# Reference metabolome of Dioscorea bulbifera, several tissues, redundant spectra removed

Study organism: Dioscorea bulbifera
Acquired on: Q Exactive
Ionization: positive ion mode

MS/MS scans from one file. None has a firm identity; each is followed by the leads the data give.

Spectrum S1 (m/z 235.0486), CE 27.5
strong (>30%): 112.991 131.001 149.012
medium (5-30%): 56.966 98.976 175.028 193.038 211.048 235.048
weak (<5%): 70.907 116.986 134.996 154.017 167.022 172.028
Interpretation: Probably not a sample metabolite as such: calcium adduct ion, CaC7H15O6+.

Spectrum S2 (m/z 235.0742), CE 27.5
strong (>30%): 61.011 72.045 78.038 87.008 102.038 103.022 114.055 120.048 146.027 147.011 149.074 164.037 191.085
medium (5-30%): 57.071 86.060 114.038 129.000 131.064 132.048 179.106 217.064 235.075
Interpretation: Likely formula C8H14N2O4S ([M+H]+, ion C8H15N2O4S+). Class: Carboxylic acids and derivatives.
Structure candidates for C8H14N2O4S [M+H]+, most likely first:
- NCCC(=O)NCCSC(=O)CC(=O)O (in silico) 13%
- other 87%
Assigned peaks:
- 57.071 C4H9+
- 61.011 C2H5S+
- 72.045 C3H6NO+
- 78.038 C2H8NS+
- 86.060 C4H8NO+
- 87.008 C3H3O3+
- 102.038 C4H8NS+
- 103.022 C4H7OS+
- 114.038 C5H8NS+
- 114.055 C5H8NO2+
- 120.048 C4H10NOS+
- 129.000 C5H5O2S+
- 131.064 C5H11N2S+
- 132.048 C5H10NOS+
- 146.027 C5H8NO2S+ (C3H7NO2 lost)
- 147.011 C5H7O3S+ (C3H8N2O lost)
- 149.074 C5H13N2OS+ (C3H2O3 lost)
- 164.037 C5H10NO3S+ (C3H5NO lost)
- 191.085 C7H15N2O2S+ (CO2 lost)
- 217.064 C8H13N2O3S+ (H2O lost)
- 235.075 C8H15N2O4S+ (precursor)

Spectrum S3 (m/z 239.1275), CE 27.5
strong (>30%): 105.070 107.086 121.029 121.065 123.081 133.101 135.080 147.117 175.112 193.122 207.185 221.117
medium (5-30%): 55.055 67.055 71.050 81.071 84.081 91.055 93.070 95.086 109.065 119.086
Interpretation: Precursor loses H2O to 221.117, CH2O2 to 193.122, CH2O2 + H2O to 175.112, C5H8O4 to 107.086. Low-mass fragments fit 147.117 C11H15+, 135.080 C9H11O+, 133.101 C10H13+, 123.081 C8H11O+, 121.065 C8H9O+, 119.086 C9H11+, 109.065 C7H9O+, 107.086 C8H11+, 105.070 C8H9+, 95.086 C7H11+, 93.070 C7H9+, 91.055 C7H7+, 84.081 C5H10N+. Commonly read as 91.055 (benzyl or tropylium), 84.081 (lysine or pipecolate immonium), though other structures fit.

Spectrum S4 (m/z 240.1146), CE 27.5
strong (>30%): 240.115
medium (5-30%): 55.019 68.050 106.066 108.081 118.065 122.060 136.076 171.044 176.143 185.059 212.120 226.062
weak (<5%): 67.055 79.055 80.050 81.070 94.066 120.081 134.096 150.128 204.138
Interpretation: Best ion formula, uncertain: C13H19ClNO+.
Assigned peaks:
- 55.019 C3H3O+
- 67.055 C5H7+
- 68.050 C4H6N+
- 79.055 C6H7+
- 80.050 C5H6N+
- 81.070 C6H9+
- 94.066 C6H8N+
- 106.066 C7H8N+
- 108.081 C7H10N+
- 118.065 C8H8N+
- 120.081 C8H10N+
- 122.060 C7H8NO+
- 134.096 C9H12N+
- 136.076 C8H10NO+
- 150.128 C10H16N+ (C3H3ClO lost)
- 171.044 C8H10ClNO+•
- 176.143 C12H18N+ (CHClO lost)
- 185.059 C9H12ClNO+•
- 204.138 C13H18NO+ (HCl lost)
- 212.120 C12H19ClN+ (CO lost)
- 240.115 C13H19ClNO+ (precursor)

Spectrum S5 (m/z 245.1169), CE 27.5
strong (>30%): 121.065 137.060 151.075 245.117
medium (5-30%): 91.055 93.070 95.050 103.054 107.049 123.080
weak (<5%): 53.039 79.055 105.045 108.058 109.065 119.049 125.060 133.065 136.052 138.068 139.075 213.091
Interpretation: Tentatively Batatasin IV, COc1cc(O)cc(CCc2ccccc2O)c1 (C15H16O3, [M+H]+). Class: Stilbenes.
Structure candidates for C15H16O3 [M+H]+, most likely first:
- Batatasin IV, COc1cc(O)cc(CCc2ccccc2O)c1 64%
- batatasin III, COc1cc(O)cc(CCc2cccc(O)c2)c1 19%
- other 17%
Assigned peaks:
- 91.055 C7H7+
- 93.070 C7H9+
- 95.050 C6H7O+
- 103.054 C8H7+
- 107.049 C7H7O+
- 121.065 C8H9O+
- 123.080 C8H11O+
- 133.065 C9H9O+
- 137.060 C8H9O2+
- 151.075 C9H11O2+ (C6H6O lost)
- 245.117 C15H17O3+ (precursor)

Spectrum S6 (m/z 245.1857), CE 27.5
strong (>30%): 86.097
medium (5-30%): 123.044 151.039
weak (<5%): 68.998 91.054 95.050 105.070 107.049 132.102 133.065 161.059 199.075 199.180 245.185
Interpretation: Likely formula C12H24N2O3 ([M+H]+, ion C12H25N2O3+). Class: Carboxylic acids and derivatives.
Structure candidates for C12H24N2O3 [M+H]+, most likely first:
- Leucylleucine, CC(C)CC(N)C(=O)NC(CC(C)C)C(=O)O 30%
- H-Leu-Ile-OH, CCC(C)C(NC(=O)C(N)CC(C)C)C(=O)O 10%
- H-Ile-Leu-OH, CCC(C)C(N)C(=O)NC(CC(C)C)C(=O)O 3%
- other 57%
Assigned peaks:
- 86.097 C5H12N+
- 123.044 C7H7O2+
- 245.185 C12H25N2O3+ (precursor)

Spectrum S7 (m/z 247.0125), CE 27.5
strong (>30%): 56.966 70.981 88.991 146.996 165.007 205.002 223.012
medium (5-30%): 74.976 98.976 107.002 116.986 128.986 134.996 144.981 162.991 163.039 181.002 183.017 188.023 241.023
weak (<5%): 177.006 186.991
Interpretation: Probably not a sample metabolite as such: calcium adduct ion, CaC7H11O7+.

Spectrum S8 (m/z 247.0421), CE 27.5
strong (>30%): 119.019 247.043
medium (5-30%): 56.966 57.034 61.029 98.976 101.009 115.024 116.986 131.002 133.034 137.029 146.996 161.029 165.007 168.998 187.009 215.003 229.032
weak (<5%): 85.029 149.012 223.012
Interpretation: Precursor loses H2O to 229.032. Low-mass fragments fit 85.029 C4H5O2+.

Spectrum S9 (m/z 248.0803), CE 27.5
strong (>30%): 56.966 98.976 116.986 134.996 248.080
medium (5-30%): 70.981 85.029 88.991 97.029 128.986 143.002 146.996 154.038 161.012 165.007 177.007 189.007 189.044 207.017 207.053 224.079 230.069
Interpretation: Probably not a sample metabolite as such: calcium adduct ion, CaC8H18NO5+.

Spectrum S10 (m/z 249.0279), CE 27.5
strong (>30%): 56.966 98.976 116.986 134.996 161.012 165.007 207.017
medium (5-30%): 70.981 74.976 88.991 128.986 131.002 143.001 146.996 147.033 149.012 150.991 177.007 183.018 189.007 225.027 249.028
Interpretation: Probably not a sample metabolite as such: calcium adduct ion, CaC7H13O7+.

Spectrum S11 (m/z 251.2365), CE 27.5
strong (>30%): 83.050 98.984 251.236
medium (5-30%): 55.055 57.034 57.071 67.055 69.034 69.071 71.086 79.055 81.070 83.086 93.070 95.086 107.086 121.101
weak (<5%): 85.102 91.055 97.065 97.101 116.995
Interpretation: The ion is C17H31O+.
Assigned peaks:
- 55.055 C4H7+
- 57.034 C3H5O+
- 57.071 C4H9+
- 67.055 C5H7+
- 69.034 C4H5O+
- 69.071 C5H9+
- 71.086 C5H11+
- 79.055 C6H7+
- 81.070 C6H9+
- 83.050 C5H7O+
- 83.086 C6H11+
- 85.102 C6H13+
- 91.055 C7H7+
- 93.070 C7H9+
- 95.086 C7H11+
- 107.086 C8H11+
- 121.101 C9H13+
- 251.236 C17H31O+ (precursor)

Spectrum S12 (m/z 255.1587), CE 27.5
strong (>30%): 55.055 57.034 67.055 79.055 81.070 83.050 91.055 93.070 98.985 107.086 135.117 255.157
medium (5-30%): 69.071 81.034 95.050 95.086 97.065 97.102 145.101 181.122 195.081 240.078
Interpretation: Likely formula C14H22O4 ([M+H]+, ion C14H23O4+).
Assigned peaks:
- 55.055 C4H7+
- 57.034 C3H5O+
- 67.055 C5H7+
- 69.071 C5H9+
- 79.055 C6H7+
- 81.034 C5H5O+
- 81.070 C6H9+
- 83.050 C5H7O+
- 91.055 C7H7+
- 93.070 C7H9+
- 95.050 C6H7O+
- 95.086 C7H11+
- 97.065 C6H9O+
- 97.102 C7H13+
- 107.086 C8H11+
- 135.117 C10H15+
- 145.101 C11H13+
- 181.122 C11H17O2+ (C3H6O2 lost)
- 255.157 C14H23O4+ (precursor)

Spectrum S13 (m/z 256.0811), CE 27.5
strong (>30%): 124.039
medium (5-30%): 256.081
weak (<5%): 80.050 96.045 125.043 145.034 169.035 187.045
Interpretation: Likely formula C11H13NO6 ([M+H]+, ion C11H14NO6+).
Structure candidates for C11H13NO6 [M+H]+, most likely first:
- ribosylnicotinic acid, O=C([O-])c1ccc[n+](C2OC(CO)C(O)C2O)c1 21%
- O=C(OC1OC(CO)C(O)C1O)c1cccnc1 11%
- O=C(OC1OC(CO)C(O)C1O)c1ccccn1 6%
- O=C(OC1OC(CO)C(O)C1O)c1ccncc1 4%
- other 58%
Assigned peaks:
- 124.039 C6H6NO2+
- 256.081 C11H14NO6+ (precursor)

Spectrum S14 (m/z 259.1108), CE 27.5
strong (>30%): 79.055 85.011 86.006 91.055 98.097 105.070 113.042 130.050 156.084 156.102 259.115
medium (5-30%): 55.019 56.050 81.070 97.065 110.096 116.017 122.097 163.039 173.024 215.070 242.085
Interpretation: Likely formula C11H18N2O3S ([M+H]+, ion C11H19N2O3S+).
Assigned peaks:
- 55.019 C3H3O+
- 56.050 C3H6N+
- 79.055 C6H7+
- 81.070 C6H9+
- 85.011 C4H5S+
- 86.006 C3H4NS+
- 91.055 C7H7+
- 97.065 C6H9O+
- 98.097 C6H12N+
- 105.070 C8H9+
- 110.096 C7H12N+
- 113.042 C6H9S+
- 116.017 C4H6NOS+
- 122.097 C8H12N+
- 130.050 C5H8NO3+
- 156.084 C8H14NS+
- 156.102 C8H14NO2+
- 242.085 C11H16NO3S+ (NH3 lost)

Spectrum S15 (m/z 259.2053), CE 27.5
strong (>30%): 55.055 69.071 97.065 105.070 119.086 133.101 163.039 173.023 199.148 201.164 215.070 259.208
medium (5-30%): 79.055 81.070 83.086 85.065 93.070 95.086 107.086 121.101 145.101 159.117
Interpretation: Low-mass fragments fit 159.117 C12H15+, 145.101 C11H13+, 133.101 C10H13+, 121.101 C9H13+, 119.086 C9H11+, 107.086 C8H11+, 105.070 C8H9+, 97.065 C6H9O+, 95.086 C7H11+, 93.070 C7H9+, 85.065 C5H9O+, 83.086 C6H11+, 81.070 C6H9+, 79.055 C6H7+.
